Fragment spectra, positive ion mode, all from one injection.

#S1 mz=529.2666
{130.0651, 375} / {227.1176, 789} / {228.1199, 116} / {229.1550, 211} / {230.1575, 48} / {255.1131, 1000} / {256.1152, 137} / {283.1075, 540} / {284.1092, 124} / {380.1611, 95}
Best ion formula, uncertain: C27H37N4O7+. Another ion of the same compound would help confirm this. Confidence 0.83. tR 3.0 min.
Assigned peaks: 130.0651 C9H8N+; 227.1176 C14H15N2O+; 229.1550 C11H21N2O3+; 255.1131 C15H15N2O2+; 283.1075 C16H15N2O3+

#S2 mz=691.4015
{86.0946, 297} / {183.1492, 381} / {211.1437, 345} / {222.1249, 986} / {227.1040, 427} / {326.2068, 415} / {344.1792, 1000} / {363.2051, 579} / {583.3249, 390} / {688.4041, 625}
Formula: undetermined. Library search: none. tR 3.0 min.

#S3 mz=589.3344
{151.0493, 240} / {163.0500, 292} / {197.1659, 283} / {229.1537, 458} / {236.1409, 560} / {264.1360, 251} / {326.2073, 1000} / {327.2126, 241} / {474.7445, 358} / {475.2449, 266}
C29H45N6O7+; most likely C29H44N6O7 as [M+H]+. No structure assigned. This scan alone may not settle the call. Confidence 0.87. tR 3.0 min.
Assigned peaks: 151.0493 C7H7N2O2+; 163.0500 C8H7N2O2+; 229.1537 C11H21N2O3+; 326.2073 C16H28N3O4+

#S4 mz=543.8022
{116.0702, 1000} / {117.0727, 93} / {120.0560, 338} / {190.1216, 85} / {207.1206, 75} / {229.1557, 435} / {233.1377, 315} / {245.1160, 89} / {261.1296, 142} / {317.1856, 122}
By mass alone: 116.0702 C5H10NO2+. Formula: undetermined. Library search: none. tR 3.0 min.

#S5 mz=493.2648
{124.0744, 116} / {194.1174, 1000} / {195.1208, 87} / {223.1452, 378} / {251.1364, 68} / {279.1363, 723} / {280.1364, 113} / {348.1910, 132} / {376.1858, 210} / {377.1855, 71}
C24H37N4O7+; most likely C24H36N4O7 as [M+H]+. No structure assigned. Confidence 0.85. tR 3.1 min.
Assigned peaks: 124.0744 C7H10NO+; 194.1174 C11H16NO2+; 348.1910 C18H26N3O4+ (loss of C6H11NO3); 376.1858 C19H26N3O5+ (loss of C5H11NO2); 377.1855 C23H25N2O3+ (loss of CH12N2O4)

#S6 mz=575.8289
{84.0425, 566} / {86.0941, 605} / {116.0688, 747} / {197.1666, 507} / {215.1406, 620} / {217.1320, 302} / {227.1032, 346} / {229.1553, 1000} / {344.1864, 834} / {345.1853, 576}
Formula: undetermined. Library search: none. tR 3.1 min.

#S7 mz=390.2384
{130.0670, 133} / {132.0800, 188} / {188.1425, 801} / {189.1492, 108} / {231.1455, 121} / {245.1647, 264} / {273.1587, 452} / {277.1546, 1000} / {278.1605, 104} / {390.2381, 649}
Best ion formula, uncertain: C21H32N3O4+. Confidence 0.78. tR 3.1 min.
Assigned peaks: 132.0800 C9H10N+; 188.1425 C13H18N+; 189.1492 C10H21O3+; 245.1647 C15H21N2O+ (loss of C6H11NO3); 273.1587 C16H21N2O2+ (loss of C5H11NO2); 277.1546 C15H21N2O3+ (loss of C6H11NO); 390.2381 precursor

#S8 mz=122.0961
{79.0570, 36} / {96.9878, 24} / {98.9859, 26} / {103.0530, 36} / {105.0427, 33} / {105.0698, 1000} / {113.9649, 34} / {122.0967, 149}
Ion formula C8H12N+; adduct and structure open. This scan alone may not settle the call. Confidence 0.93. tR 3.1 min.
Assigned peaks: 105.0698 C8H9+ (loss of NH3); 122.0967 precursor

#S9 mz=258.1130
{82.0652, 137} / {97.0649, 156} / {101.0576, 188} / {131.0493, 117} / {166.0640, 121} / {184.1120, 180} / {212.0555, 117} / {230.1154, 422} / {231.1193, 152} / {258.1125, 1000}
C15H16NO3+; most likely C15H15NO3 as [M+H]+. No structure assigned. Confidence 0.83. tR 3.1 min.
Assigned peaks: 82.0652 C5H8N+ (loss of C10H8O3); 97.0649 C6H9O+ (loss of C9H7NO2); 131.0493 C9H7O+ (loss of C6H9NO2); 166.0640 C12H8N+ (loss of C3H8O3); 184.1120 C13H14N+ (loss of C2H2O3); 230.1154 C14H16NO2+ (loss of CO); 258.1125 precursor
Possible structures for C15H15NO3 [M+H]+ (probability): 3-(3-formyl-2,5-dimethylpyrrol-1-yl)-4-methylbenzoic acid, Cc1ccc(C(=O)O)cc1-n1c(C)cc(C=O)c1C: 0.31; 4-(3-formyl-2,5-dimethylpyrrol-1-yl)-3-methylbenzoic acid, Cc1cc(C(=O)O)ccc1-n1c(C)cc(C=O)c1C: 0.12; 3-(3-formyl-2,5-dimethylpyrrol-1-yl)-2-methylbenzoic acid, Cc1c(C(=O)O)cccc1-n1c(C)cc(C=O)c1C: 0.09; not listed: 0.48

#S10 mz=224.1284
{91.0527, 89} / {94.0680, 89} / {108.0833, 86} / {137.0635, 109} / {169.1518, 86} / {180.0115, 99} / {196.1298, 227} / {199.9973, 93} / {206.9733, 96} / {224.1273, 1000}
Best ion formula, uncertain: C12H18NO3+. This scan alone may not settle the call. tR 3.1 min.

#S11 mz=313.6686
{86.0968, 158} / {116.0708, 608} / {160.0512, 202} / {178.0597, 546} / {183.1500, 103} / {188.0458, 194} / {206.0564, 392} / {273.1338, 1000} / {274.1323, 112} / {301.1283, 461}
By mass alone: 86.0968 C5H12N+. Formula: undetermined. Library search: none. tR 3.1 min.

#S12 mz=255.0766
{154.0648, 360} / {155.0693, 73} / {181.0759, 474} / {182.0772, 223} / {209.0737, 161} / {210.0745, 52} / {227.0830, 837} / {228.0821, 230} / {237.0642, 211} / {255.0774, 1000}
Ion formula C14H11N2O3+; adduct and structure open. This scan alone may not settle the call. tR 3.1 min.

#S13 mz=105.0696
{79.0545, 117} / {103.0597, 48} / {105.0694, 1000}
Ion formula C8H9+; adduct and structure open. This scan alone may not settle the call. Confidence 0.91. tR 3.2 min.
Assigned peaks: 79.0545 C6H7+ (loss of C2H2); 105.0694 precursor

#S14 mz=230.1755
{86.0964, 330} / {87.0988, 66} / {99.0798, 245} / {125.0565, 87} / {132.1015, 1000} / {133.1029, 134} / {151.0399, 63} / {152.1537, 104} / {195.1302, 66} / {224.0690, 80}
C12H24NO3+; most likely C12H23NO3 as [M+H]+. No structure assigned. Class: Carboxylic acids and derivatives. This scan alone may not settle the call. Confidence 0.92. tR 3.2 min.
Assigned peaks: 86.0964 C5H12N+ (loss of C7H12O3); 99.0798 C6H11O+ (loss of C6H13NO2); 132.1015 C6H14NO2+ (loss of C6H10O)

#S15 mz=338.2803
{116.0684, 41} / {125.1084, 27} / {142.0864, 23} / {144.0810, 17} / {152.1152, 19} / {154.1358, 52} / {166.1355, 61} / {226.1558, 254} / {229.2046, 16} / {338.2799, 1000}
By mass alone: 142.0864 C7H12NO2+. Ranked ion formulas (unconfirmed): C19H36N3O2+ 0.24. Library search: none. tR 3.2 min.

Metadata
Species named by the depositors: Homo sapiens
Instrument: maXis
This injection: method: C18 reverse phase, positive ESI, maXis Impact HD; setting: anaerobic; strain: Fusobacterium nucleatum subsp. animalis F0419; medium: tryptic soy broth; material: culture supernatant; extract: SPE, 100% methanol elution
Title: HMP cultures full set
MassIVE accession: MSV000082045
